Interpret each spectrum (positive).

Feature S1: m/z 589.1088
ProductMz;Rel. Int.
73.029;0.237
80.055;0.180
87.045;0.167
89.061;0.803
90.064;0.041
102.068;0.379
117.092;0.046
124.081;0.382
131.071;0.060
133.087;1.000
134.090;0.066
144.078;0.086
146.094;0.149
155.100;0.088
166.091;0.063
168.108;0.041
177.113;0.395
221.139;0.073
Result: Small ions: 133.087 C6H13O3+, 131.071 C6H11O3+, 89.061 C4H9O2+, 87.045 C4H7O2+, 73.029 C3H5O2+. Possible markers: 133.087 (polyethylene glycol unit), 89.061 (polyethylene glycol unit). No confident formula. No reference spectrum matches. RT 186 s.

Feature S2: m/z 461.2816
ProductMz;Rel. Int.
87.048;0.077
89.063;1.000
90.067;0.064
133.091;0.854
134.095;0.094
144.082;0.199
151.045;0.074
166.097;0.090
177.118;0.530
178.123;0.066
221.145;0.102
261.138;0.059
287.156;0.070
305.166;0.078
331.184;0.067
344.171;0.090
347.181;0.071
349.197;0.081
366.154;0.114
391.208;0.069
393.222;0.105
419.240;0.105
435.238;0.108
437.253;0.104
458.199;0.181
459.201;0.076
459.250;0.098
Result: Small ions: 166.097 C8H12N3O+, 144.082 C10H10N+. No confident formula. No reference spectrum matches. RT 168 s.

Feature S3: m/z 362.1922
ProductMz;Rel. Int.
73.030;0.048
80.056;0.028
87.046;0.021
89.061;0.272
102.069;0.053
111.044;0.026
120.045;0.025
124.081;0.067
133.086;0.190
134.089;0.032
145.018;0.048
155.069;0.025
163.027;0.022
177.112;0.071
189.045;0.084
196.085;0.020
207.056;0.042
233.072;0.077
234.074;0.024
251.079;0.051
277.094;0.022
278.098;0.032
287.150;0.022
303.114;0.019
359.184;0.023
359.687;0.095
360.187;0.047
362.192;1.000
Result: Small ions: 133.086 C6H13O3+, 111.044 C6H7O2+, 89.061 C4H9O2+. Possible markers: 133.086 (polyethylene glycol unit), 89.061 (polyethylene glycol unit). No confident formula. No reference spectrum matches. RT 161 s.

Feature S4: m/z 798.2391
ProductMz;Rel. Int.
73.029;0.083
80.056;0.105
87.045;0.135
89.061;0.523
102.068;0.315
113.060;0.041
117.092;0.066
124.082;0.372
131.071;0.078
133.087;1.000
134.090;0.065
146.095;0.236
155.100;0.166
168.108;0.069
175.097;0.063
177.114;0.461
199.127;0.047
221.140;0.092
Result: Small ions: 133.087 C6H13O3+, 131.071 C6H11O3+, 117.092 C6H13O2+, 87.045 C4H7O2+, 73.029 C3H5O2+. Possible markers: 133.087 (polyethylene glycol unit). No confident formula. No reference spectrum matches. RT 194 s.

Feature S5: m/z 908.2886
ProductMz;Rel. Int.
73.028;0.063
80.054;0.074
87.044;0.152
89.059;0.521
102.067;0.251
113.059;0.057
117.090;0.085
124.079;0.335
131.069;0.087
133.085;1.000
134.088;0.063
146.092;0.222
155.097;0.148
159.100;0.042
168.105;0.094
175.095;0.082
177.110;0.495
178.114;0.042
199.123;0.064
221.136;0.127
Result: Small ions: 146.092 C5H12N3O2+, 89.059 C4H9O2+, 87.044 C4H7O2+, 73.028 C3H5O2+. Possible markers: 89.059 (polyethylene glycol unit). No confident formula. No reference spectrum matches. RT 197 s.

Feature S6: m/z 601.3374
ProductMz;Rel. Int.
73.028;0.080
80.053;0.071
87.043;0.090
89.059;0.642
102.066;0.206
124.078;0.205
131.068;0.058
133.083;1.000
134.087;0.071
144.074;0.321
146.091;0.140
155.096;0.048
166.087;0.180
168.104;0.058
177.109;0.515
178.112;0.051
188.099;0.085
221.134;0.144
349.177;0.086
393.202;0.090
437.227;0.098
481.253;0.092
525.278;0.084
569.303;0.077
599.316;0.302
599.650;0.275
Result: Small ions: 102.066 C3H8N3O+, 73.028 C3H5O2+. No confident formula. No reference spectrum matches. RT 180 s.

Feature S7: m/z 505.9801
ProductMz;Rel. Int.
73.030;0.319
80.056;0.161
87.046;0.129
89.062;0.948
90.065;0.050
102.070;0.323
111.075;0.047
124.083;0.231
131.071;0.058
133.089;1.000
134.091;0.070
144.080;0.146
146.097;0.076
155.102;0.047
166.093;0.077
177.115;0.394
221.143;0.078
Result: Small ions: 146.097 C10H12N+, 131.071 C6H11O3+. No confident formula. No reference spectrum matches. RT 176 s.

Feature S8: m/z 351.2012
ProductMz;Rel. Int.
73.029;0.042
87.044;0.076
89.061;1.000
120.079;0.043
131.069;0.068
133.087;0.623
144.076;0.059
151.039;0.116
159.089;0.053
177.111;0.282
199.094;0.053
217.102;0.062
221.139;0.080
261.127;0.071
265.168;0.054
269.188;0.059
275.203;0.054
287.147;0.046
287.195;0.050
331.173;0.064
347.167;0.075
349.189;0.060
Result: Small ions: 133.087 C6H13O3+, 89.061 C4H9O2+, 87.044 C4H7O2+. Possible markers: 133.087 (polyethylene glycol unit), 89.061 (polyethylene glycol unit). Ranked ion formulas (unconfirmed): C16H31O8+ 0.34. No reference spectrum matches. RT 161 s.

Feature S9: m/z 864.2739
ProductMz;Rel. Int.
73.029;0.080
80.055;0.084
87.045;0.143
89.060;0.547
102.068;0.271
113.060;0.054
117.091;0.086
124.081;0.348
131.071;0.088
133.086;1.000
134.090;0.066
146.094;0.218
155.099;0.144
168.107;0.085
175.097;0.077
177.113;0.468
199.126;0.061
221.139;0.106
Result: Small ions: 133.086 C6H13O3+, 131.071 C6H11O3+, 117.091 C6H13O2+, 113.060 C6H9O2+, 89.060 C4H9O2+, 87.045 C4H7O2+, 73.029 C3H5O2+. Possible markers: 133.086 (polyethylene glycol unit), 89.060 (polyethylene glycol unit). No confident formula. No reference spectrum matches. RT 195 s.

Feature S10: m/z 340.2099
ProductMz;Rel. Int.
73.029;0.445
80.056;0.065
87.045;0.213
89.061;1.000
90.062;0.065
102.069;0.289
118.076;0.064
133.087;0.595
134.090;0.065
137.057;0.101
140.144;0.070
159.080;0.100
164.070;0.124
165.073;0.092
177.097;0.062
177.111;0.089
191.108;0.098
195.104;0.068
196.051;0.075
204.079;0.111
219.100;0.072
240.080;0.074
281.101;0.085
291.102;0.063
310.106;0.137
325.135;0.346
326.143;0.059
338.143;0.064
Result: Small ions: 140.144 C9H18N+, 133.087 C6H13O3+, 89.061 C4H9O2+, 87.045 C4H7O2+, 73.029 C3H5O2+. Possible markers: 133.087 (polyethylene glycol unit), 89.061 (polyethylene glycol unit). No confident formula. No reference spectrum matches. RT 162 s.

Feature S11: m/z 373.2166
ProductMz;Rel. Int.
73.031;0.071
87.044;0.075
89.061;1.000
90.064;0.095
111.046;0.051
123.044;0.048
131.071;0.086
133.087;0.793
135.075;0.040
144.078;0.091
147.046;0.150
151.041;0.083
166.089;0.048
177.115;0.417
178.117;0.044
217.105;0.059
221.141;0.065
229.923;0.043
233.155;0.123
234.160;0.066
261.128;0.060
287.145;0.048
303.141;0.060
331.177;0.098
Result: Small ions: 133.087 C6H13O3+, 131.071 C6H11O3+, 87.044 C4H7O2+. Possible markers: 133.087 (polyethylene glycol unit). No confident formula. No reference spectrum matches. RT 163 s.

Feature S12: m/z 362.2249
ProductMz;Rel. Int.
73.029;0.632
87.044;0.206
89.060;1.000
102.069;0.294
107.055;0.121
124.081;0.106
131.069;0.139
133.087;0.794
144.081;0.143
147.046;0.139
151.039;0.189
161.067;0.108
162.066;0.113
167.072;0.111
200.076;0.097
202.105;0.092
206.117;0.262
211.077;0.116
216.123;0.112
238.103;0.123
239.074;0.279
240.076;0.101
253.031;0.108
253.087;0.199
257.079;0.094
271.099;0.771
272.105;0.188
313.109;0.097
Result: Small ions: 144.081 C10H10N+, 133.087 C6H13O3+, 89.060 C4H9O2+, 87.044 C4H7O2+, 73.029 C3H5O2+. Possible markers: 133.087 (polyethylene glycol unit), 89.060 (polyethylene glycol unit). No confident formula. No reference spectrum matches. RT 163 s.

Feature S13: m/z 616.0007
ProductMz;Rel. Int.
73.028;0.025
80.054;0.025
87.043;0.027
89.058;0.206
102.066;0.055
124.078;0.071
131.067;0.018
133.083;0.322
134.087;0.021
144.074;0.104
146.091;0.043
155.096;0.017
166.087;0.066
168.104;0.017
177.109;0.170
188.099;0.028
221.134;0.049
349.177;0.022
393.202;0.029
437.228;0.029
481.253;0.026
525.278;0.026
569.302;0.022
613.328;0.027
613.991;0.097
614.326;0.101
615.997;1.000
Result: Small ions: 102.066 C3H8N3O+, 73.028 C3H5O2+. No confident formula. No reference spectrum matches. RT 180 s.

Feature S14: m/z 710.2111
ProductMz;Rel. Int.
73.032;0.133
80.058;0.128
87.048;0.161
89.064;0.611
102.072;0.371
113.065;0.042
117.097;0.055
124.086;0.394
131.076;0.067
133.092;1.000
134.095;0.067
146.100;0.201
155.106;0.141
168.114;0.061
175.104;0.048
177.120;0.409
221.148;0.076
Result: No confident formula. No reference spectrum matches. RT 191 s.

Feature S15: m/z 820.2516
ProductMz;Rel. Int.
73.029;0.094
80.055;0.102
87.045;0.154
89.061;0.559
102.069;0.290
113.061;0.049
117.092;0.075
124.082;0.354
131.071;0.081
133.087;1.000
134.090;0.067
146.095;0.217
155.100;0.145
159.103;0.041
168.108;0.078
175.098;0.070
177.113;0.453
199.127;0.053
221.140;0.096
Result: Small ions: 133.087 C6H13O3+, 131.071 C6H11O3+, 117.092 C6H13O2+, 89.061 C4H9O2+, 87.045 C4H7O2+, 73.029 C3H5O2+. Possible markers: 133.087 (polyethylene glycol unit), 89.061 (polyethylene glycol unit). No confident formula. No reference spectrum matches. RT 193 s.

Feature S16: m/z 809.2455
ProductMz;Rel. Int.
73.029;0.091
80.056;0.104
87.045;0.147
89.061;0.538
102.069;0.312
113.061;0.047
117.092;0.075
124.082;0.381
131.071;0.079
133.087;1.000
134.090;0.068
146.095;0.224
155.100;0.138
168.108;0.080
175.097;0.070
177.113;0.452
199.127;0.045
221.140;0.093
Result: Small ions: 133.087 C6H13O3+, 131.071 C6H11O3+, 117.092 C6H13O2+, 89.061 C4H9O2+, 87.045 C4H7O2+, 73.029 C3H5O2+. Possible markers: 133.087 (polyethylene glycol unit), 89.061 (polyethylene glycol unit). No confident formula. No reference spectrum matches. RT 194 s.

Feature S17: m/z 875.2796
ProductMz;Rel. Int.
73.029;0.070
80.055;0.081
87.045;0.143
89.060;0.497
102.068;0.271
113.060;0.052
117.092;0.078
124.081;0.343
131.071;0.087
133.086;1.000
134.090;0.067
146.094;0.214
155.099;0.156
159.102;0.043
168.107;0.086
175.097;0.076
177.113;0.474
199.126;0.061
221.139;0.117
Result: Small ions: 133.086 C6H13O3+, 117.092 C6H13O2+, 113.060 C6H9O2+, 89.060 C4H9O2+, 87.045 C4H7O2+, 73.029 C3H5O2+. Possible markers: 133.086 (polyethylene glycol unit), 89.060 (polyethylene glycol unit). No confident formula. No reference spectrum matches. RT 196 s.

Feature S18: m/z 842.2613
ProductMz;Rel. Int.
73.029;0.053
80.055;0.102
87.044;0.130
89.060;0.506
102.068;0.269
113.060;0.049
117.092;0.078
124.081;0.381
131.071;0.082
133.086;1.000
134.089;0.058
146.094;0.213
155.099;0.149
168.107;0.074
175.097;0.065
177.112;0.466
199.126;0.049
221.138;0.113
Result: Small ions: 131.071 C6H11O3+, 117.092 C6H13O2+, 89.060 C4H9O2+, 87.044 C4H7O2+, 73.029 C3H5O2+. Possible markers: 89.060 (polyethylene glycol unit). No confident formula. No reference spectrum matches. RT 196 s.

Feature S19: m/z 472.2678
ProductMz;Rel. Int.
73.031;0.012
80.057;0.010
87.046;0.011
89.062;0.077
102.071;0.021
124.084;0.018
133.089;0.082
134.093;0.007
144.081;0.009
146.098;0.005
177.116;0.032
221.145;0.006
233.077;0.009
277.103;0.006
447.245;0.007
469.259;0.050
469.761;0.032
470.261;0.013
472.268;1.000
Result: Small ions: 146.098 C10H12N+, 144.081 C10H10N+. No confident formula. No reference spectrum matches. RT 167 s.
